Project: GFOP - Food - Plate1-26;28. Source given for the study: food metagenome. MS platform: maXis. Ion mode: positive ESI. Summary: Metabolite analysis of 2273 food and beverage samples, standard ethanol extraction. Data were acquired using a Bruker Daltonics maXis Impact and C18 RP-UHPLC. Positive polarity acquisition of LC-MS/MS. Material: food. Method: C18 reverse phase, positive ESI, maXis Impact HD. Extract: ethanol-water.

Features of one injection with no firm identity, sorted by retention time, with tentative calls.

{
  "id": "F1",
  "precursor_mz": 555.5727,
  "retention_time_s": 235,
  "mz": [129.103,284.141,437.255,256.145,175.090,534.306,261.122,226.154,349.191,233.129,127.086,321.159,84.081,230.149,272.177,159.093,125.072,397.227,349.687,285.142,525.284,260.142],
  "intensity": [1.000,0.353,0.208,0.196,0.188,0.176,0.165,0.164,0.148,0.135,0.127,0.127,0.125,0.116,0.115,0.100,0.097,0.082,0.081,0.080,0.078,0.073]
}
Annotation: Low-mass fragments fit 129.103 C6H13N2O+, 84.081 C5H10N+.

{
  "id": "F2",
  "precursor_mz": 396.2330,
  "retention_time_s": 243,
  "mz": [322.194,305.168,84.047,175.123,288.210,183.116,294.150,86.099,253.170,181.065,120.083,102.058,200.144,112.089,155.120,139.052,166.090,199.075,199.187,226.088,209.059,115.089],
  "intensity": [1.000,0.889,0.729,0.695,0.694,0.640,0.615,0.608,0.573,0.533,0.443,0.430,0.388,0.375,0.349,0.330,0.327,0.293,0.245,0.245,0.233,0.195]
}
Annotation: No annotation.

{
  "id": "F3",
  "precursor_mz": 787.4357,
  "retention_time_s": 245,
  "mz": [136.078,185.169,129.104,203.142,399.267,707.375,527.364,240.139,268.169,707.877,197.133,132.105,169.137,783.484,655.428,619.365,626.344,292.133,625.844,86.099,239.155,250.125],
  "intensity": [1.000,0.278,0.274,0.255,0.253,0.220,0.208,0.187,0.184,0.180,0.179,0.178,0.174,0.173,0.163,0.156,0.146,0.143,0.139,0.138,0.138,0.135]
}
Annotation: Best ion formula, uncertain: C38H59N8O10+. This scan alone may not settle the call.

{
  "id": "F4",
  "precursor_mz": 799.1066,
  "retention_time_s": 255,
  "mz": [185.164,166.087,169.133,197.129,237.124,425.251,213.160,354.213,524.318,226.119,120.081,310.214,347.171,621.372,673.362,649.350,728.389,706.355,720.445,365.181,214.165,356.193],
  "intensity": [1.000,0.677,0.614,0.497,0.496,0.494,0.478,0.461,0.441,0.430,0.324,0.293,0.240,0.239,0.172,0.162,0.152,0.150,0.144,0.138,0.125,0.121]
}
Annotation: Low-mass fragments fit 166.087 C9H12NO2+, 120.081 C8H10N+.

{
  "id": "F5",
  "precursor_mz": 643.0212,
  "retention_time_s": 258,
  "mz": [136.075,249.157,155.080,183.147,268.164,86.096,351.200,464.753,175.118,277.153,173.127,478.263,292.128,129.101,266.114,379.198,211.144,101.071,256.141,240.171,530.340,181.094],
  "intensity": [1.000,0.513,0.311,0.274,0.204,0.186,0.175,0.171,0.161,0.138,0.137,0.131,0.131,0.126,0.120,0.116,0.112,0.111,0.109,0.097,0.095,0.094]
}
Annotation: Low-mass fragments fit 101.071 C4H9N2O+, 86.096 C5H12N+.

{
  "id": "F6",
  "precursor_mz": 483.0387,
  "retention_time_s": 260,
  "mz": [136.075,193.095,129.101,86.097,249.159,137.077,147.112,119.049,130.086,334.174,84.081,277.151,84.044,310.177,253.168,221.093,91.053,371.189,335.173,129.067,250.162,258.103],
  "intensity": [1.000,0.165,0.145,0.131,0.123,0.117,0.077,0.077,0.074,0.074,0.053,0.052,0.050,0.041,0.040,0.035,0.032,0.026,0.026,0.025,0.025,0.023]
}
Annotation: Low-mass fragments fit 86.097 C5H12N+, 84.081 C5H10N+.

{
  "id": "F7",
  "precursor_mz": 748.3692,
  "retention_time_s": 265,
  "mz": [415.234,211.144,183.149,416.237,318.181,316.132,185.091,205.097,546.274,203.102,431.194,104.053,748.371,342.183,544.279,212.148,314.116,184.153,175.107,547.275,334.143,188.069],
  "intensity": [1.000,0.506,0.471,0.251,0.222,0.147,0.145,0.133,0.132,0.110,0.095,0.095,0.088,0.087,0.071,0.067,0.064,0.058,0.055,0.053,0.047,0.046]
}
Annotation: Tentatively CSCCC(NC(=O)C(NC(=O)C(N)C(C)O)C(C)O)C(=O)N1CCCC1C(=O)NC(CC(C)C)C(=O)NC(Cc1c[nH]c2ccccc12)C(=O)O or a related isomer (C35H53N7O9S, [M+H]+). Class: Carboxylic acids and derivatives. Confidence 0.56.
Peak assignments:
  m/z 748.371 precursor
  m/z 318.181 C17H24N3O3+
  m/z 211.144 C11H19N2O2+
  m/z 205.097 C11H13N2O2+
  m/z 203.102 C8H15N2O4+
  m/z 185.091 C8H13N2O3+
  m/z 183.149 C10H19N2O+
  m/z 104.053 C4H10NS+
Structure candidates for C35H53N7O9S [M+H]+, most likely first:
  CSCCC(NC(=O)C(NC(=O)C(N)C(C)O)C(C)O)C(=O)N1CCCC1C(=O)NC(CC(C)C)C(=O)NC(Cc1c[nH]c2ccccc12)C(=O)O: 0.56
  CCC(C)C(NC(=O)C1CCCN1C(=O)C(CCSC)NC(=O)C(NC(=O)C(N)C(C)O)C(C)O)C(=O)NC(Cc1c[nH]c2ccccc12)C(=O)O (in silico): 0.05
  not listed: 0.39

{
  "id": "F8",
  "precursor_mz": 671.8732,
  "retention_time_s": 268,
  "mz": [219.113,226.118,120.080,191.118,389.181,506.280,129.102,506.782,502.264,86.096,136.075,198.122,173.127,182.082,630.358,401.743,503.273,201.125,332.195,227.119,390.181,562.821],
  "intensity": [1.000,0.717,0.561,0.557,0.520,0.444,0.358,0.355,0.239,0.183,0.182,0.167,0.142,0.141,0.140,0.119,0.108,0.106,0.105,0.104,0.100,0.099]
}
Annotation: Low-mass fragments fit 120.080 C8H10N+, 86.096 C5H12N+.
